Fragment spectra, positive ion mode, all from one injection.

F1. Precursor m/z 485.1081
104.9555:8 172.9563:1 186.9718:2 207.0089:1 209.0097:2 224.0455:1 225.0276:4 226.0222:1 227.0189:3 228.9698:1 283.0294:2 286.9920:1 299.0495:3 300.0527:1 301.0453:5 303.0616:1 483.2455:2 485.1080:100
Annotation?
Reads as metal adduct ion. (p = 0.58). RT = 5.8 min

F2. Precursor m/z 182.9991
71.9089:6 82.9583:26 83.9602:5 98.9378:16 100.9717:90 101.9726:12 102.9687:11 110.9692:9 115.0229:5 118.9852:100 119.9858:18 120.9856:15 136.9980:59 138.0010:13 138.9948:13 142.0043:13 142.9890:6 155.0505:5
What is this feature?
Reads as inorganic or metal-containing ion. (p = 0.80). RT = 0.2 min

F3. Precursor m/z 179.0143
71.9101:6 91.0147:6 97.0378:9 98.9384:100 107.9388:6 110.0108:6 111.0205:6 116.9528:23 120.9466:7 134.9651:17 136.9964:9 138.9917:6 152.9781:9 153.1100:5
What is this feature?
Reads as inorganic or metal-containing ion. (p = 0.80). RT = 0.3 min

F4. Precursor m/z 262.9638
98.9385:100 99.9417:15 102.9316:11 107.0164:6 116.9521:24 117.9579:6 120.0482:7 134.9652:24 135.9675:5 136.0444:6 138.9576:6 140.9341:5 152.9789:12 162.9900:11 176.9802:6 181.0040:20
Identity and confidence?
Reads as inorganic or metal-containing ion. (p = 0.80). RT = 0.8 min

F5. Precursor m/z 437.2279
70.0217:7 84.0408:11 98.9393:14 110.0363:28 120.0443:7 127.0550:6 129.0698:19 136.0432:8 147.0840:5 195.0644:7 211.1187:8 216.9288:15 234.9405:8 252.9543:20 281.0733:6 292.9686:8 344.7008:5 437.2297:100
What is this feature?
Low-mass fragments fit 129.0698 C10H9+, 127.0550 C10H7+. RT = 2.7 min

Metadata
MS platform: impact HD
Study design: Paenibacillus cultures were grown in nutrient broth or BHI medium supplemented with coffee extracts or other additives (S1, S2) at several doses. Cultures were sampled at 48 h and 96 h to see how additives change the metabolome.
Run type: blank
Title: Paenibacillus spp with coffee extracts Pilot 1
Keywords: Paenibacillus, Coffee
Accession: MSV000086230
